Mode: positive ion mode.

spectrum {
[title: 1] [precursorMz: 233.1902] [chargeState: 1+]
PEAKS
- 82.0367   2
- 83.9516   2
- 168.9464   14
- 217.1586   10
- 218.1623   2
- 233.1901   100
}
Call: Best ion formula, uncertain: C16H25O+. tR 187 s.

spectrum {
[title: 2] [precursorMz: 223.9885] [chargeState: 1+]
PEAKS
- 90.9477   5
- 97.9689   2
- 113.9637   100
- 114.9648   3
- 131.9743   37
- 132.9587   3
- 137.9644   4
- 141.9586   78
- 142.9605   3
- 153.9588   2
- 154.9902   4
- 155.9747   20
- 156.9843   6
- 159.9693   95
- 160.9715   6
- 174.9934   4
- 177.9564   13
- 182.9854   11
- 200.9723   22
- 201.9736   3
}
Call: Likely inorganic or metal-containing ion. Estimated probability 0.80. tR 198 s.

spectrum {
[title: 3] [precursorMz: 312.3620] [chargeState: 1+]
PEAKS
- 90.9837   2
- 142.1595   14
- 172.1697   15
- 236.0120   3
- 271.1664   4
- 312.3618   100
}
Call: Best ion formula, uncertain: C21H46N+. A better scan would help confirm this. tR 198 s.

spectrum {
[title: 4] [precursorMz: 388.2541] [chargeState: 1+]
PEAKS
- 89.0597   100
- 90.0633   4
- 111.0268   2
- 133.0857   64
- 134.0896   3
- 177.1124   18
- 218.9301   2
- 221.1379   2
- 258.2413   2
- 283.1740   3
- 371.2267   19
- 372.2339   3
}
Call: Likely Octaethylene glycol, OCCOCCOCCOCCOCCOCCOCCOCCO (C16H34O9, [M+NH4]+). Likely class: Organooxygen compounds. Estimated probability 0.70. tR 196 s.
Fragment ions: 371.2267 C16H35O9+ (loss of NH3) | 177.1124 C8H17O4+ from *CCOCCOCCOCCO | 133.0857 C6H13O3+ from *CCOCCOCCO | 89.0597 C4H9O2+ from *CCOCCO
Structure candidates for C16H34O9 [M+NH4]+, most likely first: Octaethylene glycol, OCCOCCOCCOCCOCCOCCOCCOCCO 70% | something else 30%

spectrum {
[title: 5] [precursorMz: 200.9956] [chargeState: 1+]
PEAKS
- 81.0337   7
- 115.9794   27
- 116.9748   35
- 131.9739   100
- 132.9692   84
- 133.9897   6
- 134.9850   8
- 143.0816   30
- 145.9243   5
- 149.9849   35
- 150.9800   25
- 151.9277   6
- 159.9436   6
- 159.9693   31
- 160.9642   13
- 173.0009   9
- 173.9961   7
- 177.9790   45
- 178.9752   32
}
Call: Likely inorganic or metal-containing ion. Estimated probability 0.80. tR 201 s.

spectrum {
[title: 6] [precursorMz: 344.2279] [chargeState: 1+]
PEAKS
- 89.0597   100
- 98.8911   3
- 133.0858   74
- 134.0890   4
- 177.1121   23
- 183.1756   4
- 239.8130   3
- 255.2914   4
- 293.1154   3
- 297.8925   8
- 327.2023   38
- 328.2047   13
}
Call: Tentatively heptaethylene glycol, OCCOCCOCCOCCOCCOCCOCCO (C14H30O8, [M+NH4]+). Likely class: Organooxygen compounds. Estimated probability 0.66. tR 180 s.
Fragment ions: 327.2023 C14H31O8+ (loss of NH3) | 177.1121 C8H17O4+ (loss of C6H17NO4) | 133.0858 C6H13O3+ | 89.0597 C4H9O2+
Structure candidates for C14H30O8 [M+NH4]+, most likely first: heptaethylene glycol, OCCOCCOCCOCCOCCOCCOCCO 66% | something else 34%

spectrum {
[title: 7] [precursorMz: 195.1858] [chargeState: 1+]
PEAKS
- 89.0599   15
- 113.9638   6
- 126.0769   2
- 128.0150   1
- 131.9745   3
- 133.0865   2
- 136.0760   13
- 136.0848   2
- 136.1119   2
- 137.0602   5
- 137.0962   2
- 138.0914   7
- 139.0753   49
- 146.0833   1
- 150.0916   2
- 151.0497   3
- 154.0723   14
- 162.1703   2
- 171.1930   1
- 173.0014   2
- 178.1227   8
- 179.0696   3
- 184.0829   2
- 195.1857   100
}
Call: Formula: undetermined. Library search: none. tR 192 s.

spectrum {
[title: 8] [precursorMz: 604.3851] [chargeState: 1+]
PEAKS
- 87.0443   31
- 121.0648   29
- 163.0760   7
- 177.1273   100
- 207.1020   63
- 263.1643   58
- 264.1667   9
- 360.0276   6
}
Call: Likely Cc1cc(CCC(=O)OCCOCCOCCOC(=O)CCc2cc(C)c(O)c(C(C)(C)C)c2)cc(C(C)(C)C)c1O (C34H50O8, [M+NH4]+). Likely class: Benzene and substituted derivatives. Estimated probability 0.85. tR 179 s.
Fragment ions: 263.1643 C16H23O3+ from *CCOC(=O)CCc1cc(C)c(O)c(C(C)(C)C)c1 | 207.1020 C12H15O3+ | 177.1273 C12H17O+ from *Cc1cc(C)c(O)c(C(C)(C)C)c1 | 163.0760 C10H11O2+ | 121.0648 C8H9O+ | 87.0443 C4H7O2+
Structure candidates for C34H50O8 [M+NH4]+, most likely first: Cc1cc(CCC(=O)OCCOCCOCCOC(=O)CCc2cc(C)c(O)c(C(C)(C)C)c2)cc(C(C)(C)C)c1O 85% | something else 15%

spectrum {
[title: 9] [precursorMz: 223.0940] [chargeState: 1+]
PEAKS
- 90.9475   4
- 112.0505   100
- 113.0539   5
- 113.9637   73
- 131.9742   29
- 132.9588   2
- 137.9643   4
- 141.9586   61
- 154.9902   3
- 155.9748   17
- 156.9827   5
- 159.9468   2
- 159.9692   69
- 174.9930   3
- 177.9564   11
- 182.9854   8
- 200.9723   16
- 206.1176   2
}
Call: The ion is C8H11N6O2+. Some main peaks are unassigned, so the spectrum may be mixed. tR 206 s.

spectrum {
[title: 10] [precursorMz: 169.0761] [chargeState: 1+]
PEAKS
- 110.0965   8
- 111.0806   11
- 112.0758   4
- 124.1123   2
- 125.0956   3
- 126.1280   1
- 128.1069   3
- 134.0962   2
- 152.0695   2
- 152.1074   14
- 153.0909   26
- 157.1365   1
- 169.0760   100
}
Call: Formula: undetermined. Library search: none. tR 176 s.

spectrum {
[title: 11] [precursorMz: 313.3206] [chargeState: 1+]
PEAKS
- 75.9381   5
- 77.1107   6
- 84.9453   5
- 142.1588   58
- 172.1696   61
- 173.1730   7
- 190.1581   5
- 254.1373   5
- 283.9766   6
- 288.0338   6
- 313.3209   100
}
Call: Best ion formula, uncertain: C19H41N2O+. A better scan would help confirm this. Estimated probability 0.85. tR 200 s.
Fragment ions: 313.3209 precursor | 172.1696 C10H22NO+ (loss of C9H19N) | 142.1588 C9H20N+ (loss of C10H21NO)

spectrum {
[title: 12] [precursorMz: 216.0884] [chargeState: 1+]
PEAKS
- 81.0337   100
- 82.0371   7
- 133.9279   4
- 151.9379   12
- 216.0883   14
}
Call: [M+H]+ of C10H9N5O; probably kinetin, c1coc(CNc2[nH]cnc3ncnc2-3)c1 or a near isomer. Likely class: Imidazopyrimidines. Estimated probability 0.80. tR 205 s.
Fragment ions: 216.0883 precursor | 81.0337 C5H5O+ (loss of C5H5N5)
Structure candidates for C10H9N5O [M+H]+, most likely first: kinetin, c1coc(CNc2[nH]cnc3ncnc2-3)c1 38% | N-(furan-2-ylmethyl)-1H-pyrazolo[5,4-d]pyrimidin-4-amine, c1coc(CN=c2ncnc3[nH][nH]cc2-3)c1 4% | 3-(furan-2-ylmethyl)-7H-purin-6-imine, N=c1ncn(Cc2ccco2)c2nc[nH]c12 4% | something else 54%

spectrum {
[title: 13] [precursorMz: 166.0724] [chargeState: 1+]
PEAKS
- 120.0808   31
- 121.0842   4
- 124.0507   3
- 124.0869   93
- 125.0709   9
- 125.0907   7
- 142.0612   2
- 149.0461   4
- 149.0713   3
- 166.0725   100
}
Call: Best ion formula, uncertain: C6H8N5O+. tR 174 s.

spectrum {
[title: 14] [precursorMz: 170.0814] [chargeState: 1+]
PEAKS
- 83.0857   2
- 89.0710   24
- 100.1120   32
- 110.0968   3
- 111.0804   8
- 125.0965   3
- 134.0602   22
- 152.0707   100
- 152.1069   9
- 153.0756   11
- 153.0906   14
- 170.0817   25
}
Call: Tentatively pyridoxine, Cc1ncc(CO)c(CO)c1O (C8H11NO3, [M+H]+). Estimated probability 0.66. tR 191 s.
Fragment ions: 170.0817 precursor | 152.0707 C8H10NO2+ (loss of H2O) | 134.0602 C8H8NO+ (loss of 2 H2O) | 111.0804 C7H11O+ (loss of CHNO2)
Structure candidates for C8H11NO3 [M+H]+, most likely first: pyridoxine, Cc1ncc(CO)c(CO)c1O 66% | something else 34%

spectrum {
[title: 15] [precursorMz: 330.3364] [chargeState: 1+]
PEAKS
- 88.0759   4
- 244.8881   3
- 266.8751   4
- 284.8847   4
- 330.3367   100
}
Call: Best ion formula, uncertain: C20H44NO2+. A better scan would help confirm this. tR 193 s.

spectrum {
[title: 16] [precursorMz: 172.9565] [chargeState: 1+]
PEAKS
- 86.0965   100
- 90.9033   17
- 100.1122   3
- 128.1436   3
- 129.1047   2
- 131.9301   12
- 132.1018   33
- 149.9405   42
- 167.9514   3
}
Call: Likely inorganic or metal-containing ion. Estimated probability 0.80. tR 193 s.

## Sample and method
Species: Homo sapiens
Mass spectrometer: Q Exactive
Clinical group: cystic fibrosis
Material: sputum
Treatment: tobramycin
Extract: methanol, then water/methanol 4:1
Method: HILIC positive DDA Q Exactive
Aspergillus reads: absent
Data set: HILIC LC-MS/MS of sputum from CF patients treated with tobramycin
Keywords: Cystic fibrosis, HILIC, Sputum
